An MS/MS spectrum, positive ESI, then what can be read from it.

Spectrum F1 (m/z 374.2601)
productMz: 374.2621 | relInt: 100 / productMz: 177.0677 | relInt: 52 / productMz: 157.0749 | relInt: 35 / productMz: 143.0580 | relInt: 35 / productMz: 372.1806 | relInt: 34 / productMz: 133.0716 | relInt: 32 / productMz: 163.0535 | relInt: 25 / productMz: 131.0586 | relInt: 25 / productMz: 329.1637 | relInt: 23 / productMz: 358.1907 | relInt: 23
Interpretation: No confident formula. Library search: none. Eluted at 72 s.

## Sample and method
Source: Sarcophyton glaucum
MS platform: maXis
Method: C18 reverse phase, ESI positive, maXis
Material: soft coral, dried
Extract: dichloromethane-methanol (1:1)
Setting: marine, 5-30 m depth
Project: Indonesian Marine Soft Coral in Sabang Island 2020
